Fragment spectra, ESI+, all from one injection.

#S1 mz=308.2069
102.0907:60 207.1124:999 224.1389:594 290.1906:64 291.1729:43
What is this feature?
By mass alone: 102.0907 C5H12NO+. Elutes at 5.8 min.

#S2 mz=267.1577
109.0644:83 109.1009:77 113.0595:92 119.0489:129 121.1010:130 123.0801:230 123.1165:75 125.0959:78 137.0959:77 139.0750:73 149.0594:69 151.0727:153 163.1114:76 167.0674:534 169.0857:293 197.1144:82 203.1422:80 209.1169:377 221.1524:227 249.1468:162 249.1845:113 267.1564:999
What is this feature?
Neutral losses: H2O to 249.1468, CH2O2 to 221.1524, CH2O2 + H2O to 203.1422, C6H10O4 to 121.1010. By mass alone: 169.0857 C9H13O3+, 163.1114 C11H15O+, 137.0959 C9H13O+, 125.0959 C8H13O+, 123.1165 C9H15+, 123.0801 C8H11O+, 121.1010 C9H13+, 113.0595 C6H9O2+, 109.1009 C8H13+, 109.0644 C7H9O+. Elutes at 5.8 min.

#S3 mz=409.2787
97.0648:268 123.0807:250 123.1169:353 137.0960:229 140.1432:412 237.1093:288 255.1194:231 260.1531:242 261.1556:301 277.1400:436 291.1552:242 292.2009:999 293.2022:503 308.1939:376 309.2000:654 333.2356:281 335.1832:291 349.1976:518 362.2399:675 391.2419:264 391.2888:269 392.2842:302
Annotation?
By mass alone: 140.1432 C9H18N+, 137.0960 C9H13O+, 123.1169 C9H15+, 123.0807 C8H11O+, 97.0648 C6H9O+. Elutes at 5.9 min.

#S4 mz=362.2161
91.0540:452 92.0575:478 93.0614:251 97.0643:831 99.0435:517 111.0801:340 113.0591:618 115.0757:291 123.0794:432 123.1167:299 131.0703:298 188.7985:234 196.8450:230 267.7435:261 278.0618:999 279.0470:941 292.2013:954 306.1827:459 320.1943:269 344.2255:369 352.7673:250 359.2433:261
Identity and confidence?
Tentative composition C17H32NO7+. This spectrum alone may not be enough to confirm it. Elutes at 6.0 min.

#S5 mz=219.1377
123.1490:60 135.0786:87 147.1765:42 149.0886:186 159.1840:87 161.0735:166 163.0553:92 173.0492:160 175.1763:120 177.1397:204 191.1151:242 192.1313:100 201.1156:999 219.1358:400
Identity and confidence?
Composition C14H19O2+; not identified further. This scan alone may not settle the call. Much of the strong signal is not assigned to this ion. Elutes at 6.2 min.

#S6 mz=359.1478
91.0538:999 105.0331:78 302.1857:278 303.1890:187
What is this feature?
Composition C20H23O6+; not identified further. This scan alone may not settle the call. Estimated probability 0.93. Elutes at 6.2 min.
Assigned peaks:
  91.0538 C7H7+
  105.0331 C7H5O+

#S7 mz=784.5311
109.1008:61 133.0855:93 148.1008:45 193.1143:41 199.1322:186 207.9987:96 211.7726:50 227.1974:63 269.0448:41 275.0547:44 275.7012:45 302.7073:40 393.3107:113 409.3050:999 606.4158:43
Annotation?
By mass alone: 133.0855 C6H13O3+, 109.1008 C8H13+. Elutes at 6.2 min.

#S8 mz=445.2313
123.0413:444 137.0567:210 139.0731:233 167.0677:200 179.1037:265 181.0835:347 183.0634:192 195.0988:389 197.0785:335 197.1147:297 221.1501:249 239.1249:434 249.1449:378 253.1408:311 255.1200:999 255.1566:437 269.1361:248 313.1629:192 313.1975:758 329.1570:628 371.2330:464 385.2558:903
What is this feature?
No confident match or formula. Elutes at 6.3 min.

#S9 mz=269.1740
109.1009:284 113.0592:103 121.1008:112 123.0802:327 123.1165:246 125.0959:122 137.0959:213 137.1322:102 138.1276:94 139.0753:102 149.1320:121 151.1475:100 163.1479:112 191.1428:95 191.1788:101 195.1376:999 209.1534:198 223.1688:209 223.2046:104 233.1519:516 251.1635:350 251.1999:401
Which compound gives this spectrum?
Ion C15H25O4+, likely [M+H]+ of C15H24O4; structure open. Estimated probability 0.73. Elutes at 6.3 min.
Assigned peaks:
  109.1009 C8H13+
  113.0592 C6H9O2+
  121.1008 C9H13+
  123.0802 C8H11O+
  123.1165 C9H15+
  125.0959 C8H13O+
  137.0959 C9H13O+
  137.1322 C10H17+
  139.0753 C8H11O2+
  149.1320 C11H17+
  151.1475 C11H19+
  163.1479 C12H19+
  191.1428 C13H19O+ loss of C2H6O3
  191.1788 C14H23+ loss of CH2O4
  195.1376 C12H19O2+ loss of C3H6O2
  209.1534 C13H21O2+ loss of C2H4O2
  223.1688 C14H23O2+ loss of CH2O2
  251.1635 C15H23O3+ loss of H2O

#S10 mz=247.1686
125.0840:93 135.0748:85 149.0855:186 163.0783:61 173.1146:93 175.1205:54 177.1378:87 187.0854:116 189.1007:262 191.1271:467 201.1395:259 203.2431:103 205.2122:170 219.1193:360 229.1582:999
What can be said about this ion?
Tentative composition C16H23O2+. Much of the strong signal is not assigned to this ion. Elutes at 6.6 min.

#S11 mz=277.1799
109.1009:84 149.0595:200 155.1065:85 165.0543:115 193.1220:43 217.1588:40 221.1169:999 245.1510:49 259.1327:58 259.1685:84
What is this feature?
Ion C17H25O3+, likely [M+H]+ of C17H24O3; structure open. Estimated probability 0.77. Elutes at 6.6 min.
Assigned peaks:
  109.1009 C8H13+
  149.0595 C9H9O2+
  155.1065 C9H15O2+
  165.0543 C9H9O3+
  193.1220 C12H17O2+ loss of C5H8O
  217.1588 C15H21O+ loss of C2H4O2
  221.1169 C13H17O3+ loss of C4H8
  259.1685 C17H23O2+ loss of H2O

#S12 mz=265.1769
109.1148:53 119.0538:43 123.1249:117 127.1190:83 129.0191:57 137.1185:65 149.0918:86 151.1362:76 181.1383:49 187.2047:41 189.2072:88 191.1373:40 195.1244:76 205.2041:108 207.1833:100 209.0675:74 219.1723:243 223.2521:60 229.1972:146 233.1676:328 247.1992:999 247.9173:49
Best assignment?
Neutral losses: CH2O2 to 219.1723. By mass alone: 149.0918 C5H13N2O3+. Elutes at 6.6 min.

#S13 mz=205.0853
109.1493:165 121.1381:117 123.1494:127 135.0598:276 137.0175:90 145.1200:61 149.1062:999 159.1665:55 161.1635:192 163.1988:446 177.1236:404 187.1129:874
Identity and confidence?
Tentative composition C12H13O3+. This scan alone may not settle the call. Much of the strong signal is not assigned to this ion. Elutes at 6.7 min.

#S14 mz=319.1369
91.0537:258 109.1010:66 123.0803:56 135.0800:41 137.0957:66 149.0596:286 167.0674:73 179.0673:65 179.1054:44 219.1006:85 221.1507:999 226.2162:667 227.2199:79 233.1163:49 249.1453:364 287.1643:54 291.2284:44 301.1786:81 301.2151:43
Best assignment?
Tentative composition C14H23O8+. This spectrum alone may not be enough to confirm it. Elutes at 6.7 min.

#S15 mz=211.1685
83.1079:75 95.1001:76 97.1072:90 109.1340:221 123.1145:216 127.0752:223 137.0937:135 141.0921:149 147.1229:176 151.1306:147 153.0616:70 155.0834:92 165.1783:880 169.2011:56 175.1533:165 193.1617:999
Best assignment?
Tentative composition C13H23O2+. Much of the strong signal is not assigned to this ion. Elutes at 6.8 min.

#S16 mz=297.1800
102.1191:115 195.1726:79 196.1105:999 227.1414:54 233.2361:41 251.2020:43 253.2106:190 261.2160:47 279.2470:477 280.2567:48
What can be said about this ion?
Tentative composition C15H25N2O4+. This scan alone may not settle the call. Elutes at 6.9 min.

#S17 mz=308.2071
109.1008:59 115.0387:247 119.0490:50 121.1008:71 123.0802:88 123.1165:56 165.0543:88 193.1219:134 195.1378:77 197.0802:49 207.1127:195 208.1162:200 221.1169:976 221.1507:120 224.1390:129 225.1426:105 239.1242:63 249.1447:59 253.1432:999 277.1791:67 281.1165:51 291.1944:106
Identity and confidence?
Unassigned. Elutes at 6.9 min.

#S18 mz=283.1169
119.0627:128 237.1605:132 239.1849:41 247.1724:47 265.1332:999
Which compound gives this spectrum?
Tentative composition C14H19O6+. This scan alone may not settle the call. Much of the strong signal is not assigned to this ion. Elutes at 7.0 min.

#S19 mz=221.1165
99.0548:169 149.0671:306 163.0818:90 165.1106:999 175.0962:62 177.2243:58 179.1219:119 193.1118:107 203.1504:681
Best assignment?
Tentative composition C13H17O3+. This scan alone may not settle the call. Much of the strong signal is not assigned to this ion. Elutes at 7.1 min.

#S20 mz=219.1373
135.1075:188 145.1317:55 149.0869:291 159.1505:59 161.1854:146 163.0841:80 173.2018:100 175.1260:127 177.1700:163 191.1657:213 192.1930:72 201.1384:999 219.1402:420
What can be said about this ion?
Composition C14H19O2+; not identified further. This scan alone may not settle the call. Much of the strong signal is not assigned to this ion. Elutes at 7.2 min.

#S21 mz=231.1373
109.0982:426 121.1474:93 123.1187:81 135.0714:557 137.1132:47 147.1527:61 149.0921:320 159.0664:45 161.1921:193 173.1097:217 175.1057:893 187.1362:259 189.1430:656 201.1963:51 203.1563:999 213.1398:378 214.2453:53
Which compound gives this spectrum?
Composition C15H19O2+; not identified further. This scan alone may not settle the call. Much of the strong signal is not assigned to this ion. Elutes at 7.2 min.

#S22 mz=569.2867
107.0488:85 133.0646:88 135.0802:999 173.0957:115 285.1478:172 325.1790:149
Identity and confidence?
[M+H]+ of C36H40O6; a weak lead is CC(C)(c1ccc(O)cc1)c1ccc(OCC(O)COc2ccc(C(C)(C)c3ccc(OCC4CO4)cc3)cc2)cc1 or something close to it. Estimated probability 0.51. Elutes at 7.3 min.
Assigned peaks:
  107.0488 C7H7O+
  133.0646 C9H9O+
  135.0802 C9H11O+
  173.0957 C12H13O+
  285.1478 C18H21O3+
  325.1790 C21H25O3+
Possible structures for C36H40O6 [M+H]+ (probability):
  CC1(C)c2ccc(cc2)OCC(O)COc2ccc(cc2)C(C)(C)c2ccc(cc2)OCC(O)COc2ccc1cc2 (30%)
  CC(C)(c1ccc(O)cc1)c1ccc(OCC(O)COc2ccc(C(C)(C)c3ccc(OCC4CO4)cc3)cc2)cc1 (25%)
  other (45%)

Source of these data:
Organism: Homo sapiens
Instrument: LTQ Orbitrap Velos
Time: 0 h
Material: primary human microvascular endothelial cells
Treatment: icMERS-CoV infection
Extract: MPLEx chloroform phase (lipids)
Method: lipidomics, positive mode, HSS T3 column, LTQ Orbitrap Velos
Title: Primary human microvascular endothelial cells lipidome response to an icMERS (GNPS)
